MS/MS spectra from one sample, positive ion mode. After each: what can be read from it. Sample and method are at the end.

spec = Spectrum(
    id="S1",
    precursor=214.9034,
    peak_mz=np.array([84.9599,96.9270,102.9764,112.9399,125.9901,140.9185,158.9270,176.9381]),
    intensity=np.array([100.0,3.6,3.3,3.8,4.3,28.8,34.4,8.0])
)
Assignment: Reads as inorganic or metal-containing ion. Estimated probability 0.80. RT 40 s.

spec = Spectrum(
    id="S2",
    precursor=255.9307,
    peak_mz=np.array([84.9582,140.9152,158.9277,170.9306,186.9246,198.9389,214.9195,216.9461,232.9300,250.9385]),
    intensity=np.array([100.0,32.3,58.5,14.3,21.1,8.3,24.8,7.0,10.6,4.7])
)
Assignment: Reads as inorganic or metal-containing ion. Estimated probability 0.80. RT 43 s.

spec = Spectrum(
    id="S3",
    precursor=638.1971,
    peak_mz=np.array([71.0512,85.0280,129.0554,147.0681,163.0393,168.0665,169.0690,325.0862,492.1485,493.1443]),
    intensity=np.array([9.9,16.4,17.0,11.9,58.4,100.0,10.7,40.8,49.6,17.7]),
    assignment=["","C4H5O2+","C6H9O3+","","C9H7O3+","C8H10NO3+","","C22H13O3+","C23H26NO11+ loss of C6H10O4","C27H25O9+ loss of C2H11NO6"]
)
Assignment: Ion C29H36NO15+, likely [M+H]+ of C29H35NO15; structure open. Estimated probability 0.87. RT 266 s.

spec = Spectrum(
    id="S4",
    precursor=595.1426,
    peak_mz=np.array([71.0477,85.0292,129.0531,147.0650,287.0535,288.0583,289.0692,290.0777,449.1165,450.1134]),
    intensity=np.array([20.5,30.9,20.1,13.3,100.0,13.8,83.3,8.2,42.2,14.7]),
    assignment=["C4H7O+","C4H5O2+","C6H9O3+","C6H11O4+","C15H11O6+","","C15H13O6+","","",""]
)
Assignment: The ion is C30H27O13+. This scan alone may not settle the call. Estimated probability 0.97. RT 323 s.
Structure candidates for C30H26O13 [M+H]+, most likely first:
Tiliroside, O=C(C=Cc1ccc(O)cc1)OCC1OC(Oc2c(-c3ccc(O)cc3)oc3cc(O)cc(O)c3c2=O)C(O)C(O)C1O (0.09)
buddlenoid A, O=C(C=Cc1ccc(O)cc1)OCC1OC(Oc2cc(O)c3c(=O)c(O)c(-c4ccc(O)cc4)oc3c2)C(O)C(O)C1O (0.05)
O=C(C=Cc1ccc(O)cc1)OCC1OC(Oc2cc3c(O)cc(=O)cc-3oc2-c2ccc(O)c(O)c2)C(O)C(O)C1O (0.04)
7-O-(4-Hydroxycinnamoyl) astragalin, O=C(C=Cc1ccc(O)cc1)Oc1cc(O)c2c(=O)c(OC3OC(CO)C(O)C(O)C3O)c(-c3ccc(O)cc3)oc2c1 (0.03)
other (0.79)

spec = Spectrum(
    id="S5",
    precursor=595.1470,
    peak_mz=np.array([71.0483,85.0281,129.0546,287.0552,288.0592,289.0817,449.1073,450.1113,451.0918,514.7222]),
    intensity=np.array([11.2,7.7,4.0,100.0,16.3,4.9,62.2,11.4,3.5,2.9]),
    assignment=["C4H7O+","C4H5O2+","C6H9O3+","C15H11O6+","","","C21H21O11+ loss of C9H6O2","","",""]
)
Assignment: Ion C30H27O13+, likely [M+H]+ of C30H26O13; structure open. Class: Flavonoids. Estimated probability 0.73. RT 342 s.
Structure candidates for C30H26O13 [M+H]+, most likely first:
Tiliroside, O=C(C=Cc1ccc(O)cc1)OCC1OC(Oc2c(-c3ccc(O)cc3)oc3cc(O)cc(O)c3c2=O)C(O)C(O)C1O (0.10)
buddlenoid A, O=C(C=Cc1ccc(O)cc1)OCC1OC(Oc2cc(O)c3c(=O)c(O)c(-c4ccc(O)cc4)oc3c2)C(O)C(O)C1O (0.05)
O=C(C=Cc1ccc(O)cc1)OCC1OC(Oc2cc3c(O)cc(=O)cc-3oc2-c2ccc(O)c(O)c2)C(O)C(O)C1O (0.04)
7-O-(4-Hydroxycinnamoyl) astragalin, O=C(C=Cc1ccc(O)cc1)Oc1cc(O)c2c(=O)c(OC3OC(CO)C(O)C(O)C3O)c(-c3ccc(O)cc3)oc2c1 (0.03)
other (0.78)

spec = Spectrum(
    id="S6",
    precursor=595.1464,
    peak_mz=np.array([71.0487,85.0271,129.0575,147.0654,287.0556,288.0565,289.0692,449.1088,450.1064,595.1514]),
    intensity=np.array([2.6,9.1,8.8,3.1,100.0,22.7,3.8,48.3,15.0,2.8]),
    assignment=["","C4H5O2+","","","C15H11O6+","","","C21H21O11+ loss of C9H6O2","",""]
)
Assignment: Ion C30H27O13+, likely [M+H]+ of C30H26O13; structure open. Class: Flavonoids. Estimated probability 0.73. RT 343 s.
Structure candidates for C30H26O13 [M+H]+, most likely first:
Tiliroside, O=C(C=Cc1ccc(O)cc1)OCC1OC(Oc2c(-c3ccc(O)cc3)oc3cc(O)cc(O)c3c2=O)C(O)C(O)C1O (0.10)
buddlenoid A, O=C(C=Cc1ccc(O)cc1)OCC1OC(Oc2cc(O)c3c(=O)c(O)c(-c4ccc(O)cc4)oc3c2)C(O)C(O)C1O (0.05)
O=C(C=Cc1ccc(O)cc1)OCC1OC(Oc2cc3c(O)cc(=O)cc-3oc2-c2ccc(O)c(O)c2)C(O)C(O)C1O (0.04)
7-O-(4-Hydroxycinnamoyl) astragalin, O=C(C=Cc1ccc(O)cc1)Oc1cc(O)c2c(=O)c(OC3OC(CO)C(O)C(O)C3O)c(-c3ccc(O)cc3)oc2c1 (0.03)
other (0.78)

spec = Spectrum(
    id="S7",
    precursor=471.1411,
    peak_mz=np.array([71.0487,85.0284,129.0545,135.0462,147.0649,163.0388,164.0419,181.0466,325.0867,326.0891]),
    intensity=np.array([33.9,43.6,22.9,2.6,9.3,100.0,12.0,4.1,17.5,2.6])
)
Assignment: Reads as metal adduct ion. Estimated probability 0.58. RT 346 s.

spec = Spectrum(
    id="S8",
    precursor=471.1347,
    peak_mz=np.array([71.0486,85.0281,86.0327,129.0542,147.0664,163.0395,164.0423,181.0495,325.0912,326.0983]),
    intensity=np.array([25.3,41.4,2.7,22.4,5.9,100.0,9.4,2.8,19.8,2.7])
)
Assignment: Reads as metal adduct ion. Estimated probability 0.58. RT 347 s.

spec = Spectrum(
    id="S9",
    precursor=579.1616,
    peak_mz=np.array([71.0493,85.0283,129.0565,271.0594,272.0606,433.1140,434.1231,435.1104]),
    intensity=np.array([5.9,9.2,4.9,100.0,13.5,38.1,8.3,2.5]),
    assignment=["C4H7O+","C4H5O2+","","C15H11O5+","","C21H21O10+ loss of C6H10O4","",""]
)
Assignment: [M+H]+ of C27H30O14; a weak lead is Isorhoifolin, CC1OC(OCC2OC(Oc3cc(O)c4c(=O)cc(-c5ccc(O)cc5)oc4c3)C(O)C(O)C2O)C(O)C(O)C1O or something close to it. Estimated probability 0.68. RT 380 s.
Structure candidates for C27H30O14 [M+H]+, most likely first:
Isorhoifolin, CC1OC(OCC2OC(Oc3cc(O)c4c(=O)cc(-c5ccc(O)cc5)oc4c3)C(O)C(O)C2O)C(O)C(O)C1O (0.68)
other (0.32)

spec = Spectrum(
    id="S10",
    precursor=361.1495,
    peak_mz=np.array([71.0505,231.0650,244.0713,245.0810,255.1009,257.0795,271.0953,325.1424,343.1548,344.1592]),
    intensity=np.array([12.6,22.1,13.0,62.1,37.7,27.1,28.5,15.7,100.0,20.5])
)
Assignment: Reads as metal adduct ion. Estimated probability 0.57. RT 484 s.

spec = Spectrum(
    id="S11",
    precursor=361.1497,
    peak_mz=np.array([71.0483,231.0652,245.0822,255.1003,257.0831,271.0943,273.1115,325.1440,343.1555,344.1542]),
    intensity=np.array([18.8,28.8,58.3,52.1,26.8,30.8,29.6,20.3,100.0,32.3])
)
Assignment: Reads as metal adduct ion. Estimated probability 0.57. RT 485 s.

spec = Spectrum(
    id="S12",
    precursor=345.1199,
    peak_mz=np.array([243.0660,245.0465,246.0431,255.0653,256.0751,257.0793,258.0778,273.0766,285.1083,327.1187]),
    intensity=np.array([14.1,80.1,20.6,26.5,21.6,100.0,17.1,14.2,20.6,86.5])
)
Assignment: Reads as metal adduct ion. Estimated probability 0.70. RT 626 s.

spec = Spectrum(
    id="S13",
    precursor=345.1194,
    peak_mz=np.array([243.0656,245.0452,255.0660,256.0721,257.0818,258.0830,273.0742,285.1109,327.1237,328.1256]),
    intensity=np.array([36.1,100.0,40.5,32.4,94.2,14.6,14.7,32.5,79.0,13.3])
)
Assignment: Reads as metal adduct ion. Estimated probability 0.70. RT 627 s.

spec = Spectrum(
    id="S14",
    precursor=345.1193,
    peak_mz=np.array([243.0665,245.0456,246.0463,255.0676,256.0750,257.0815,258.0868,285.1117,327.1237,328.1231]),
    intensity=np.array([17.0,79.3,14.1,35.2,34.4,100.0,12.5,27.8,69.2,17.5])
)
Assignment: Reads as metal adduct ion. Estimated probability 0.70. RT 628 s.

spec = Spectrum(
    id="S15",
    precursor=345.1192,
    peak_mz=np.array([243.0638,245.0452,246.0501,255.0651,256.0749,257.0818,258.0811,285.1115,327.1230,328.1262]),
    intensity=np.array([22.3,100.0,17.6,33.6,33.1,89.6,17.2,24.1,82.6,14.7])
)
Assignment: Reads as metal adduct ion. Estimated probability 0.70. RT 628 s.

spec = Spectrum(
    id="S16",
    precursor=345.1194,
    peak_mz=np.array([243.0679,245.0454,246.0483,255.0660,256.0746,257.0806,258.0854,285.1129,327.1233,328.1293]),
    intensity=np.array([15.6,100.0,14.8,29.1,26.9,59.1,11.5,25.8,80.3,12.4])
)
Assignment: Reads as metal adduct ion. Estimated probability 0.70. RT 629 s.

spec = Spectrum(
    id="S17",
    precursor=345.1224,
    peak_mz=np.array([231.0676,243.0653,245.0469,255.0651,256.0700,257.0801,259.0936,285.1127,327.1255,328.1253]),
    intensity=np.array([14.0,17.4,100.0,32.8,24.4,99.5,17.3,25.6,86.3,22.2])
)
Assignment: Reads as metal adduct ion. Estimated probability 0.70. RT 629 s.

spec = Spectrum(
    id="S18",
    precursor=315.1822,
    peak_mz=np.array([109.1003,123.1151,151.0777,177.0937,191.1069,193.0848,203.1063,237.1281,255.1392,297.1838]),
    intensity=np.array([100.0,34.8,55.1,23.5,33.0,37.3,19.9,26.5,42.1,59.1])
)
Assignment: Reads as calcium adduct ion (CaC13H32O4Na+). Estimated probability 0.56. RT 826 s.

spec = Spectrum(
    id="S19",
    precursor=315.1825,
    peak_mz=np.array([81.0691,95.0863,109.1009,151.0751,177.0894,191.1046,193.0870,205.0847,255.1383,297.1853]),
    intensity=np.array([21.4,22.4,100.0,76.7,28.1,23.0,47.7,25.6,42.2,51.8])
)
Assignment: Reads as calcium adduct ion (CaC13H32O4Na+). Estimated probability 0.56. RT 827 s.

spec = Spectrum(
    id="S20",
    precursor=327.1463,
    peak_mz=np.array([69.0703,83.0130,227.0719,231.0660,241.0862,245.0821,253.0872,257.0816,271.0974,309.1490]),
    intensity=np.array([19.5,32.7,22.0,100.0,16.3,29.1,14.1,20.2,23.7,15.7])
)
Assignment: Reads as metal adduct ion. Estimated probability 0.57. RT 863 s.

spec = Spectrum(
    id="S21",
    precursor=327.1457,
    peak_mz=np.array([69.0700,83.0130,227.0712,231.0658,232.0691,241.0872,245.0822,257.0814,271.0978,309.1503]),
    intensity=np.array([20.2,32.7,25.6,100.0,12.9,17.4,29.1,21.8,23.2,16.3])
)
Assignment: Reads as metal adduct ion. Estimated probability 0.57. RT 864 s.

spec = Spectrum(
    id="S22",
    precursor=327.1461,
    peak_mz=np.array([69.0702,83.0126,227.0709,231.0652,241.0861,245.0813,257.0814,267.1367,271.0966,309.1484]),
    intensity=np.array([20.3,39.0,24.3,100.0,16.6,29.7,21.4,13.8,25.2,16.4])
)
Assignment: Reads as metal adduct ion. Estimated probability 0.57. RT 865 s.

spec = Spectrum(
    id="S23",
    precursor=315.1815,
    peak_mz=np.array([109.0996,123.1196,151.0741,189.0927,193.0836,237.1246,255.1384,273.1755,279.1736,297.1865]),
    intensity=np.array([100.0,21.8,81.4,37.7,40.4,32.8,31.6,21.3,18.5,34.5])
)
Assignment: Reads as calcium adduct ion (CaC13H32O4Na+). Estimated probability 0.56. RT 871 s.

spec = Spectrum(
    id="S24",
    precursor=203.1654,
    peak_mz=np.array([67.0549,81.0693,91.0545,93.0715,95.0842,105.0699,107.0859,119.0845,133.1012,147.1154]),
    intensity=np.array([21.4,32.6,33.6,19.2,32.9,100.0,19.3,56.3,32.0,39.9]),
    assignment=["C5H7+ loss of C6H16O3","C6H9+ loss of C5H14O3","C7H7+ loss of C4H16O3","C7H9+ loss of C4H14O3","C7H11+ loss of C4H12O3","C8H9+ loss of C3H14O3","C8H11+ loss of C3H12O3","C9H11+ loss of C2H12O3","C10H13+ loss of CH10O3",""]
)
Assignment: Best ion formula, uncertain: C11H23O3+. This scan alone may not settle the call. Estimated probability 0.89. RT 955 s.

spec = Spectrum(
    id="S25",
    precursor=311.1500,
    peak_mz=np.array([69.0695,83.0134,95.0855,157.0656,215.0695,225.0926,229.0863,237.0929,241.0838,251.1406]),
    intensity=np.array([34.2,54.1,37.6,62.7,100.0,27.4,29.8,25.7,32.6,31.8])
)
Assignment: Reads as calcium adduct ion (CaC15H27O4+). Estimated probability 0.54. RT 991 s.

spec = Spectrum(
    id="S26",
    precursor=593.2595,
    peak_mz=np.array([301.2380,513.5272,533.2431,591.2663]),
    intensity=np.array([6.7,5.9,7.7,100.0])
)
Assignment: Best ion formula, uncertain: C31H37N4O8+. This scan alone may not settle the call. RT 1261 s.

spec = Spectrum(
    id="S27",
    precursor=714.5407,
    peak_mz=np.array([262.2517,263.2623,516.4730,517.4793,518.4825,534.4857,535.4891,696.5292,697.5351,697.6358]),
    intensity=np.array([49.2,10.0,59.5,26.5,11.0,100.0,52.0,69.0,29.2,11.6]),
    assignment=["C18H32N+","","C34H62NO2+ loss of C6H14O7","","","C34H64NO3+ loss of C6H12O6","C38H63O+ loss of C2H13NO8","","",""]
)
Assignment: A weak lead: HexCer 34:2;O3, C40H75NO9, [M+H]+. Estimated probability 0.56. RT 1461 s.

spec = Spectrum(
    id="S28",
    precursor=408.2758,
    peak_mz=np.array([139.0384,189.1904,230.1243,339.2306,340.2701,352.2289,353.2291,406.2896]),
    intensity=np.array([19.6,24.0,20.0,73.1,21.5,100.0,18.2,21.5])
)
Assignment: Best ion formula, uncertain: C23H38NO5+. RT 1502 s.

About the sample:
Organism or sample type: Myoporum insulare
Instrument: micrOTOF-Q II
Study design: Leaf extracts of 291 species and subspecies of the plant tribe Myoporeae, mainly Eremophila, were profiled by untargeted LC-MS/MS to build a molecular network of chemical diversity. Samples are grouped by phylogenetic clade, leaf traits, pollination, distribution and traditional use. Pooled QC samples are included.
Material: leaf extract
Phylogenetic clade: ag
Setting: widespread
Study: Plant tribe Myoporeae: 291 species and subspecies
